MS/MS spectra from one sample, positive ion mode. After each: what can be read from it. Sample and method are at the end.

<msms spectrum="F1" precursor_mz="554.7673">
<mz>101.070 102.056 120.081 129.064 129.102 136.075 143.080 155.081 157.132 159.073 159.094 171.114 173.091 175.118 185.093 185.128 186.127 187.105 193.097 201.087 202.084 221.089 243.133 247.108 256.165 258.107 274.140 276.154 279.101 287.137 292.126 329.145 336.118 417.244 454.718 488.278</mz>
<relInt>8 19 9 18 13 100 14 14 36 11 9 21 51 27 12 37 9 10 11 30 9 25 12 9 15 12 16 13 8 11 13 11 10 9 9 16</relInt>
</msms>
Low-mass fragments fit 120.081 C8H10N+, 102.056 C4H8NO2+, 101.070 C4H9N2O+. tR 3.2 min.

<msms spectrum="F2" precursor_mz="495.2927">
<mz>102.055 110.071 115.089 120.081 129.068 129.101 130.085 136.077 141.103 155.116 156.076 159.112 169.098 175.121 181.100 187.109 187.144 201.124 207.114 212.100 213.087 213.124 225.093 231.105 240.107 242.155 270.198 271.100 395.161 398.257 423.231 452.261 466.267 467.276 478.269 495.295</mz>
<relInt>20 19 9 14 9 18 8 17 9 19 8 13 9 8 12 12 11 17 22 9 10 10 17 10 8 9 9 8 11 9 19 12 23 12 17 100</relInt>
<assignment>"C4H8NO2+" "C5H8N3+" "" "C8H10N+" "" "" "C6H12NO2+" "C8H10NO+" "C7H13N2O+" "" "C6H10N3O2+" "C7H15N2O2+" "C8H13N2O2+" "" "C14H13+" "C8H15N2O3+" "C9H19N2O2+" "C9H17N2O3+" "C11H15N2O2+" "" "C9H13N2O4+" "C10H17N2O3+" "" "" "" "C16H20NO+" "" "" "" "" "" "" "C27H36N3O4+" "" "C28H36N3O4+" "C28H39N4O4+ precursor"</assignment>
</msms>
Ion formula probably C28H39N4O4+. A better scan would help confirm this. Estimated probability 0.67. tR 3.0 min.

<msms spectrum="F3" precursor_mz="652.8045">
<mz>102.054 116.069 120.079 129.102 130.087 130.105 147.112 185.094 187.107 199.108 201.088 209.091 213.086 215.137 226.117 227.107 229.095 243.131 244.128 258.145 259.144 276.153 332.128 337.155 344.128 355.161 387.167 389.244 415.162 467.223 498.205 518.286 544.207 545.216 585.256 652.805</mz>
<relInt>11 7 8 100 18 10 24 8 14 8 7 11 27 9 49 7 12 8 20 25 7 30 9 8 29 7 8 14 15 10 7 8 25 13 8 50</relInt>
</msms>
Low-mass fragments fit 147.112 C6H15N2O2+, 102.054 C4H8NO2+. tR 3.3 min.

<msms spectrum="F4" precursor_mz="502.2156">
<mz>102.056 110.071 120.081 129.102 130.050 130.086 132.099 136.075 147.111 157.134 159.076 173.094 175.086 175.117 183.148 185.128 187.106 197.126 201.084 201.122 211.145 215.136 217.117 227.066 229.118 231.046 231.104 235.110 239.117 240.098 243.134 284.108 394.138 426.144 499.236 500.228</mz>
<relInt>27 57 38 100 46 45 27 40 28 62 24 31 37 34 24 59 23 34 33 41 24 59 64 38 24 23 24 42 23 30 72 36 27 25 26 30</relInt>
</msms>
Low-mass fragments fit 130.050 C5H8NO3+, 120.081 C8H10N+, 102.056 C4H8NO2+. tR 3.4 min.

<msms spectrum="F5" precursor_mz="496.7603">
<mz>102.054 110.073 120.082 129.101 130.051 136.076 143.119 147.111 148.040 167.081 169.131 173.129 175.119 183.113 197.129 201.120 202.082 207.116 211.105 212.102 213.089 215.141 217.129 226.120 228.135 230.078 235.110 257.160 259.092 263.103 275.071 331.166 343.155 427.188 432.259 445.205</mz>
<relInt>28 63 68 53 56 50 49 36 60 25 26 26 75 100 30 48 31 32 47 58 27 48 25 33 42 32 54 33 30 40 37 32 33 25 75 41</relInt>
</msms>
Low-mass fragments fit 143.119 C7H15N2O+, 120.082 C8H10N+, 102.054 C4H8NO2+. tR 3.5 min.

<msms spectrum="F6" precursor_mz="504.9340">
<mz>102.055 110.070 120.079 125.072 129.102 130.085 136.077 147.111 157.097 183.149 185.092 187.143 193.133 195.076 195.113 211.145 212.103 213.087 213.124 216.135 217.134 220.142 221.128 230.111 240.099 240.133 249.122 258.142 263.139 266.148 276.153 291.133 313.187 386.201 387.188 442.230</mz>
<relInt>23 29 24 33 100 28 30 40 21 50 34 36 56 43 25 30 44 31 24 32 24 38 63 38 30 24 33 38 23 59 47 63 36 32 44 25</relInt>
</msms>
Low-mass fragments fit 125.072 C6H9N2O+, 102.055 C4H8NO2+. tR 3.1 min.

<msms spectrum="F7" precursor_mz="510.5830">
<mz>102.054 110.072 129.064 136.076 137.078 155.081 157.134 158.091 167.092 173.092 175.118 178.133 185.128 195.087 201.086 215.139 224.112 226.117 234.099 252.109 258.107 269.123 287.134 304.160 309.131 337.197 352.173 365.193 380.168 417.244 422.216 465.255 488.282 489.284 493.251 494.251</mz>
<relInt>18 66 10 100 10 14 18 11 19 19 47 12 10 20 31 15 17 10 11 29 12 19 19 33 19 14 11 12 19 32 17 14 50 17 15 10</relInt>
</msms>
Low-mass fragments fit 157.134 C8H17N2O+, 102.054 C4H8NO2+. tR 3.3 min.

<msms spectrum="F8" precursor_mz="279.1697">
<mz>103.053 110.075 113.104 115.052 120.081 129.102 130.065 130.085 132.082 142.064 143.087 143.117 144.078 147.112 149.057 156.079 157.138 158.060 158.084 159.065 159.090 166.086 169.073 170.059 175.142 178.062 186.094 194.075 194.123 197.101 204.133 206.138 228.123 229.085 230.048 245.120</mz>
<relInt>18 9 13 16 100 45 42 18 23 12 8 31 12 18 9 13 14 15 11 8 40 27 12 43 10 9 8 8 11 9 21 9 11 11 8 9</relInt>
<assignment>"C8H7+" "" "" "" "C8H10N+" "" "C9H8N+" "" "C9H10N+" "C10H8N+" "" "C7H15N2O+" "" "C6H15N2O2+" "" "" "" "" "" "" "C10H11N2+" "C9H12NO2+" "" "" "" "" "" "" "" "" "" "" "" "" "" ""</assignment>
</msms>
Ion formula probably C15H23N2O3+. Estimated probability 0.63. tR 3.2 min.

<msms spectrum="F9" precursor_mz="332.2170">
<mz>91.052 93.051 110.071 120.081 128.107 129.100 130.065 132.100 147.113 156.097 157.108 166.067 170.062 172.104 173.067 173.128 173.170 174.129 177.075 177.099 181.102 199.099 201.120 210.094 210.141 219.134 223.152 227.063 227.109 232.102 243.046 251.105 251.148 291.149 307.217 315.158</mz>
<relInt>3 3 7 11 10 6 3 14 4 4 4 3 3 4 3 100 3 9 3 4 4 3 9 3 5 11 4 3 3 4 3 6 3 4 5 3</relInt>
<assignment>"" "" "C5H8N3+" "C8H10N+" "C7H14NO+" "" "" "" "" "" "" "" "" "" "" "C8H17N2O2+" "" "" "" "" "" "" "" "" "" "C9H19N2O4+" "" "" "" "" "" "" "" "" "" ""</assignment>
</msms>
Ion C15H30N3O5+, likely [M+H]+ of C15H29N3O5; structure open. Estimated probability 0.78. tR 3.6 min.
Ranked candidates for C15H29N3O5 [M+H]+: Ser-Ile-Ile, CCC(C)C(NC(=O)C(NC(=O)C(N)CO)C(C)CC)C(=O)O (0.15); Ser-Leu-Leu, CC(C)CC(NC(=O)C(CC(C)C)NC(=O)C(N)CO)C(=O)O (0.14); Thr-Val-Leu, CC(C)CC(NC(=O)C(NC(=O)C(N)C(C)O)C(C)C)C(=O)O (0.13); Ser-Ile-Leu, CCC(C)C(NC(=O)C(N)CO)C(=O)NC(CC(C)C)C(=O)O (0.08); Ser-Leu-Ile, CCC(C)C(NC(=O)C(CC(C)C)NC(=O)C(N)CO)C(=O)O (0.06); not listed (0.44)

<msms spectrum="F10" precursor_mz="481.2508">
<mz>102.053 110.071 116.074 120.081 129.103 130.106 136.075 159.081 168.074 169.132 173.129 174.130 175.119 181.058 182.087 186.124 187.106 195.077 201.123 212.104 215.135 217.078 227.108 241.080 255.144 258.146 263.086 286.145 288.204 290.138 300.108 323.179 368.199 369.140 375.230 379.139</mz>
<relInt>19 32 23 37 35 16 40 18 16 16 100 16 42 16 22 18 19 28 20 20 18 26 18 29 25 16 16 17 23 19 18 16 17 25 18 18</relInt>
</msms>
Low-mass fragments fit 120.081 C8H10N+. tR 2.9 min.

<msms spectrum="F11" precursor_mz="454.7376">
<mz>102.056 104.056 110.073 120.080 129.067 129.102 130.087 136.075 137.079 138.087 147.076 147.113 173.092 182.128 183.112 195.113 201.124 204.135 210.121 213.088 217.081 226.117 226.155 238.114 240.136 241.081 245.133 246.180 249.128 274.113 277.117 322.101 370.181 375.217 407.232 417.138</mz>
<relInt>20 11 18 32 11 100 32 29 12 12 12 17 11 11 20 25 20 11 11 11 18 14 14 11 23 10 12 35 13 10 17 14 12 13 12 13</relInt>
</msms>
Low-mass fragments fit 130.087 C6H12NO2+, 102.056 C4H8NO2+. tR 3.0 min.

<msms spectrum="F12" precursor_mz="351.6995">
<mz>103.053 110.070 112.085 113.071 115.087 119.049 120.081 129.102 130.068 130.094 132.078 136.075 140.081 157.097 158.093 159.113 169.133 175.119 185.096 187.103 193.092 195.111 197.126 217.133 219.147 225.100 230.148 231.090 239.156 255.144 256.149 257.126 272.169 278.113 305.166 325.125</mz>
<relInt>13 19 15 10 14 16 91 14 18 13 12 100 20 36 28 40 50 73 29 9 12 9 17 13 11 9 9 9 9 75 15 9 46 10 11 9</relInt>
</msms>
Low-mass fragments fit 120.081 C8H10N+, 115.087 C5H11N2O+, 113.071 C5H9N2O+. tR 3.1 min.

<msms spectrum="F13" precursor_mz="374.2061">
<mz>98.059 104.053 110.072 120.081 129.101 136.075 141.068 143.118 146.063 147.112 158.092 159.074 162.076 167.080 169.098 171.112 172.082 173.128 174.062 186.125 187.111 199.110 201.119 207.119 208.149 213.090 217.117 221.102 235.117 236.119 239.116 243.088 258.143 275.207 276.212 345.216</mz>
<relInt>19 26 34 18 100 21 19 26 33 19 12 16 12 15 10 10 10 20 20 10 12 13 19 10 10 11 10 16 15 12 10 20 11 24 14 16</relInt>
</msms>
Low-mass fragments fit 147.112 C6H15N2O2+, 120.081 C8H10N+. tR 2.9 min.

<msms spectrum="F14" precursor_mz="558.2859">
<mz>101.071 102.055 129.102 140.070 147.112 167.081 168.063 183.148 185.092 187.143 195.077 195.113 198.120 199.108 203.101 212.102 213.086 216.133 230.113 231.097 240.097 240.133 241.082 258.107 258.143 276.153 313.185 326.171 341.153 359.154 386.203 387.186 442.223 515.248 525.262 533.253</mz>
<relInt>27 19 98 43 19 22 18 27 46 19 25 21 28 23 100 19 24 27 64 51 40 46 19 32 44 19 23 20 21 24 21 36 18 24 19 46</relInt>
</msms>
Low-mass fragments fit 147.112 C6H15N2O2+, 102.055 C4H8NO2+, 101.071 C4H9N2O+. tR 3.0 min.

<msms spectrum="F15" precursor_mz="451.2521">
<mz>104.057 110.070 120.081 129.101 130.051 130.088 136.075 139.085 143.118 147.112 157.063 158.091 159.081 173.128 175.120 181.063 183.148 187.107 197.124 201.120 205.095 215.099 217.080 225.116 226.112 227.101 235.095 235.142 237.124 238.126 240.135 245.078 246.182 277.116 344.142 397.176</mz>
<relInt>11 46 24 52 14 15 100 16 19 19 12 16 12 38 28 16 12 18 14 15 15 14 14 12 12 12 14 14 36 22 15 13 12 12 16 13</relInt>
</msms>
Low-mass fragments fit 147.112 C6H15N2O2+, 120.081 C8H10N+. tR 3.0 min.

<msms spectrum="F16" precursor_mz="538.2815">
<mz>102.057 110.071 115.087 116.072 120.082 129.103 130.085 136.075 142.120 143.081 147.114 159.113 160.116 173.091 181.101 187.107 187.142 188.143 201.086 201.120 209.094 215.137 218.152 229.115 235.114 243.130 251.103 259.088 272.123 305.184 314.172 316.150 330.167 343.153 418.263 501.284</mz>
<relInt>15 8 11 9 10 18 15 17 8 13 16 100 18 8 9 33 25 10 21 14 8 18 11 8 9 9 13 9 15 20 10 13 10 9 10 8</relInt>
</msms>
Low-mass fragments fit 120.082 C8H10N+, 116.072 C5H10NO2+, 115.087 C5H11N2O+. tR 3.1 min.

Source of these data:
Mass spectrometer: maXis
Preparation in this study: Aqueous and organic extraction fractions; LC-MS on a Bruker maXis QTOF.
Run type: pooled QC
Study: Mouse dataset
Repository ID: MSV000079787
